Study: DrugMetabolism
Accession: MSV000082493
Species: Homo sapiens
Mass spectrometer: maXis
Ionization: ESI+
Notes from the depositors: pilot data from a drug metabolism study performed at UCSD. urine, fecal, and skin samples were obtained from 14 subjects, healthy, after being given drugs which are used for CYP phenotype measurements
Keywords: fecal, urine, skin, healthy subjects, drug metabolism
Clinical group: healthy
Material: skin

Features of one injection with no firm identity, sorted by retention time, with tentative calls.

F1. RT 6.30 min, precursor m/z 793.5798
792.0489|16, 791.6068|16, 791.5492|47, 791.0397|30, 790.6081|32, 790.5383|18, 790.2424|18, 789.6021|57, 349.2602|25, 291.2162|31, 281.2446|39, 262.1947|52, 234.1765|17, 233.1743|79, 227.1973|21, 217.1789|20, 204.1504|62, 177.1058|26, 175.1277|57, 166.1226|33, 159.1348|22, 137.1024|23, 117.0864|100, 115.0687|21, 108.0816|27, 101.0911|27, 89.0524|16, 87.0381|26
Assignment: Best ion formula, uncertain: C44H83NaO8P+. This ion alone may not settle the call. Some main peaks are unassigned, so the spectrum may be mixed.

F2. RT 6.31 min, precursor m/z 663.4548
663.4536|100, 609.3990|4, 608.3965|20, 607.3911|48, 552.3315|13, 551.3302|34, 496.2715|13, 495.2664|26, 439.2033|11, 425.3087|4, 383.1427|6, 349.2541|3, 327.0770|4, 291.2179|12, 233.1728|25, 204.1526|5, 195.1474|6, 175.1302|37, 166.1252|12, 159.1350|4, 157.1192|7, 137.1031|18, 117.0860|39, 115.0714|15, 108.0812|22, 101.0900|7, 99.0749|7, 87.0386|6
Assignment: The ion is C42H64O4P+. A better scan would help confirm this.

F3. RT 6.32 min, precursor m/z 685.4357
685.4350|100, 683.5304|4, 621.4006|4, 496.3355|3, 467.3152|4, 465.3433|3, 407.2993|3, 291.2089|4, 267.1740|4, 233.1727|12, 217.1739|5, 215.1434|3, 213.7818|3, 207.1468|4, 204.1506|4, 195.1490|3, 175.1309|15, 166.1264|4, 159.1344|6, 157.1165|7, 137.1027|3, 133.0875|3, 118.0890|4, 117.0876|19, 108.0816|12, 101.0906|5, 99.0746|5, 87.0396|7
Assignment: Best ion formula, uncertain: C42H63NaO4P+. This ion alone may not settle the call.

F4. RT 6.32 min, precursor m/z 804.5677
801.5541|27, 801.0394|25, 800.5308|34, 737.5016|44 "C44H70N2O5P+ loss of CH9NO2", 679.4553|40, 621.4241|58 "C36H62O6P+", 563.3799|51, 505.3396|33, 447.3008|51, 389.2595|35, 331.2264|34, 302.7149|27, 302.2054|36 "C14H28N3O4+", 291.2167|34, 273.1875|77, 244.1624|82 "C11H22N3O3+", 233.1752|49, 215.1434|63 "C15H19O+", 214.1383|32, 206.1375|22 "C9H20NO4+", 186.1219|89 "C8H16N3O2+", 175.1283|100, 159.1358|25, 157.1172|48, 156.0929|22, 117.0870|69, 99.0750|25, 81.0252|25
Assignment: Best ion formula, uncertain: C45H79N3O7P+. This ion alone may not settle the call.

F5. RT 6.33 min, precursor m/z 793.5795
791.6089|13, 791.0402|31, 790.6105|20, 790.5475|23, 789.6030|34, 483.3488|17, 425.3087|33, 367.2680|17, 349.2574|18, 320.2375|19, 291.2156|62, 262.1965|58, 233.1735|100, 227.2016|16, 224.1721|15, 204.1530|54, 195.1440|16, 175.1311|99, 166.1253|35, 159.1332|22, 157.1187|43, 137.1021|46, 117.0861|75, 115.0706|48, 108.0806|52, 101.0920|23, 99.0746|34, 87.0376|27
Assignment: Best ion formula, uncertain: C44H83NaO8P+. This ion alone may not settle the call. Some main peaks are unassigned, so the spectrum may be mixed.

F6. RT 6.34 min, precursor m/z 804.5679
801.0441|30, 800.5401|30, 795.5489|27, 737.5049|28, 679.4562|36, 621.4186|39 "C36H62O6P+", 563.3765|46 "C28H56N2O7P+", 505.3336|38 "C25H50N2O6P+", 447.2981|45, 389.2536|56, 331.2260|38, 302.7094|46, 302.2069|65, 273.1854|80 "C18H25O2+", 244.1640|89 "C11H22N3O3+", 243.1537|30, 235.1592|36, 233.1719|52, 215.1426|75 "C15H19O+", 186.1222|77 "C8H16N3O2+", 185.1140|29, 175.1291|100, 157.1176|46, 157.1014|30 "C12H13+", 117.0867|75, 115.0711|38, 101.0909|47, 99.0745|36
Assignment: Best ion formula, uncertain: C45H79N3O7P+. This ion alone may not settle the call.

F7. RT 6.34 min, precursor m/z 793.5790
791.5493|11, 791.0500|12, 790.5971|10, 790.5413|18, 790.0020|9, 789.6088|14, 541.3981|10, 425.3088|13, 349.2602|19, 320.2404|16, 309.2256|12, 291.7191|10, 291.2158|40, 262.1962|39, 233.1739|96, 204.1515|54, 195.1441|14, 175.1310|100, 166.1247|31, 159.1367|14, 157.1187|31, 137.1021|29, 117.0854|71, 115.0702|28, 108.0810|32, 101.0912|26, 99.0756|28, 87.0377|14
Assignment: Best ion formula, uncertain: C44H83NaO8P+. This ion alone may not settle the call.

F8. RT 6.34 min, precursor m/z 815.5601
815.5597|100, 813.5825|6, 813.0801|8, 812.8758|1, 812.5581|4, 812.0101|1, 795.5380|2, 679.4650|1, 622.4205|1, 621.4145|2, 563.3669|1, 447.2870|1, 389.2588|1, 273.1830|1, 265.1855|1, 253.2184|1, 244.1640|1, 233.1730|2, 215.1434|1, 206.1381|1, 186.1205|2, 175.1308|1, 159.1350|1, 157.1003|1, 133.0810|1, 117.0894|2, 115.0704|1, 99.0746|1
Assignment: Best ion formula, uncertain: C46H81NaO8P+. This ion alone may not settle the call.

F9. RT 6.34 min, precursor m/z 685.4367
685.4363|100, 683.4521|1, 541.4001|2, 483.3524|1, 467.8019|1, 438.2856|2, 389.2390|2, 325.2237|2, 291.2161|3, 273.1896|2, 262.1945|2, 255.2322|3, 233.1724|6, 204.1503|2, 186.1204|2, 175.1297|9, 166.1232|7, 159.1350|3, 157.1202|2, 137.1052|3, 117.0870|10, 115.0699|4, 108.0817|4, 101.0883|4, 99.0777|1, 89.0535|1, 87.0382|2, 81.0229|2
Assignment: The ion is C42H63NaO4P+. This ion alone may not settle the call.

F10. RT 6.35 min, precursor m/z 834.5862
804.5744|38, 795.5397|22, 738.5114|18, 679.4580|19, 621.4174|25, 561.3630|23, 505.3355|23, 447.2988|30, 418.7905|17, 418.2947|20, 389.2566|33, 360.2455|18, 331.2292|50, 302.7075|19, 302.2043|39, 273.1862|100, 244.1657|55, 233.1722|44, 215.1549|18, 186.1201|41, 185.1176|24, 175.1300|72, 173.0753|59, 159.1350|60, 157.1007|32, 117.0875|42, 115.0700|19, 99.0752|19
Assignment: Mass differences fit CH2O to 804.5744. By mass alone: 157.1007 C12H13+.

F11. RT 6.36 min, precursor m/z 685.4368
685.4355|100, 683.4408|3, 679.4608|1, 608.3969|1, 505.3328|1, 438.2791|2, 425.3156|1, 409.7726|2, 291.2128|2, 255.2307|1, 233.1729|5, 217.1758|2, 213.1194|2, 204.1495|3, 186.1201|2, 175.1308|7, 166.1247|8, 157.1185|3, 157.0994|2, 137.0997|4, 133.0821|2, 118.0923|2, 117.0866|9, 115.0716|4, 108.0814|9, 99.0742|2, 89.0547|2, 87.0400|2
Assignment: The ion is C42H63NaO4P+. This ion alone may not settle the call.

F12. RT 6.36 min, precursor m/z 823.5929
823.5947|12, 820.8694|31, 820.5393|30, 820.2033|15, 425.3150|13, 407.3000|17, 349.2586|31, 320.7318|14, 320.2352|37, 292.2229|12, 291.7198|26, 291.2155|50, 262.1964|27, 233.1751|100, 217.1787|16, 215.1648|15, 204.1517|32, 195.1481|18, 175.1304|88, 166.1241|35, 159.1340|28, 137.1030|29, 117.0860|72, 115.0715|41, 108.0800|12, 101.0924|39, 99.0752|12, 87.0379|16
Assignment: Best ion formula, uncertain: C46H84N2O8P+. This ion alone may not settle the call.

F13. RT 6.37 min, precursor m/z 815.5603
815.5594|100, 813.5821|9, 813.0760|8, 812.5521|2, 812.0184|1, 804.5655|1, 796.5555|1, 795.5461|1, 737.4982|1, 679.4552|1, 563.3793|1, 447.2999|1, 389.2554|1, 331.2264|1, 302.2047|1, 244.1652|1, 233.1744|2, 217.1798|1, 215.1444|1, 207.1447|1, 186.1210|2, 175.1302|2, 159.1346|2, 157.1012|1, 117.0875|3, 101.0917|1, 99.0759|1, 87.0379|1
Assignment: Best ion formula, uncertain: C46H81NaO8P+. This ion alone may not settle the call.

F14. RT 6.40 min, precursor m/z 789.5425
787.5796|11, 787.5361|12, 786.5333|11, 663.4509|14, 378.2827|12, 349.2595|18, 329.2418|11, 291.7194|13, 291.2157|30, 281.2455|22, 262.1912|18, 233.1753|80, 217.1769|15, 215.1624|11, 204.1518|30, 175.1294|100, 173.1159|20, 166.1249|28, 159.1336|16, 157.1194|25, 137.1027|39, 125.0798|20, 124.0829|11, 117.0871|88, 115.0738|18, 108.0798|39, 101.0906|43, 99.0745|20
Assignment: Best ion formula, uncertain: C46H78O8P+. This ion alone may not settle the call. Some main peaks are unassigned, so the spectrum may be mixed.

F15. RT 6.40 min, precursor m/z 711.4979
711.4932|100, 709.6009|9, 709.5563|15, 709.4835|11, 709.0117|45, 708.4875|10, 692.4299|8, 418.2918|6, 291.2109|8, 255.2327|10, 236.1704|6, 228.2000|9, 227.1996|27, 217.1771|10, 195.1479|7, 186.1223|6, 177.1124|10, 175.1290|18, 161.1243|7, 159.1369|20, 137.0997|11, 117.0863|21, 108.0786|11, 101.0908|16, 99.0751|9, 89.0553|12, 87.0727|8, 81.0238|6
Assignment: Best ion formula, uncertain: C42H72KO6+. This ion alone may not settle the call.

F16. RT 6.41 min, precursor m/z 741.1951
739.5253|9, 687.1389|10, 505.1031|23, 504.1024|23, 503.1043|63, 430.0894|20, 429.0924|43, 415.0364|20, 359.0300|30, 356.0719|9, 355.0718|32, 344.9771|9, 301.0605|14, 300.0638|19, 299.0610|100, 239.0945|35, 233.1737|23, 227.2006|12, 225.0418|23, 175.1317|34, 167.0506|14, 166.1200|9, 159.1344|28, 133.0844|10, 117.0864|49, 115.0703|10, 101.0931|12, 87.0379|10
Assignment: Likely siloxane background ion.

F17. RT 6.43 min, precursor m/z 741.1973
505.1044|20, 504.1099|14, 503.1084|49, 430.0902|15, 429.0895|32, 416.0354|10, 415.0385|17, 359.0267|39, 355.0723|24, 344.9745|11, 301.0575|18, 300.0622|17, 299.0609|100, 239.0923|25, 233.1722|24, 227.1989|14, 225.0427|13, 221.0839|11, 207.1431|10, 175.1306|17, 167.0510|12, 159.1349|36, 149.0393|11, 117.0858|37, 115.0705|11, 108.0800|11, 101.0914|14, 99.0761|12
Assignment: Likely siloxane background ion.

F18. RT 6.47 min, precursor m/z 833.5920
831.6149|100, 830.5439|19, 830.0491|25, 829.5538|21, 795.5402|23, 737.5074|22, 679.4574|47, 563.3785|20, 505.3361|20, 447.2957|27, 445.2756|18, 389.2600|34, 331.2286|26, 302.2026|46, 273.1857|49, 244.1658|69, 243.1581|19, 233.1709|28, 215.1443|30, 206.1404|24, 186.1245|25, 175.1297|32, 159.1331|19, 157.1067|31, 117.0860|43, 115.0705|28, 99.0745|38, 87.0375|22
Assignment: Best ion formula, uncertain: C48H83NO8P+. What was isolated is the M+1 isotope of that ion.

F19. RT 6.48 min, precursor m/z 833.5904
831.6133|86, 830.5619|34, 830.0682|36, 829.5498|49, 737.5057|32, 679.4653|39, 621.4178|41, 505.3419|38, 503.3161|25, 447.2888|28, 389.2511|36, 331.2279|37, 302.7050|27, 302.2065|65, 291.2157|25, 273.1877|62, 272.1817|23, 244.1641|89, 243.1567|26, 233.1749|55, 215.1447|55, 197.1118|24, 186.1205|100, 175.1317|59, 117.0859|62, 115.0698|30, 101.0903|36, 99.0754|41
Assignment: Best ion formula, uncertain: C48H83NO8P+. What was isolated is the M+1 isotope of that ion.
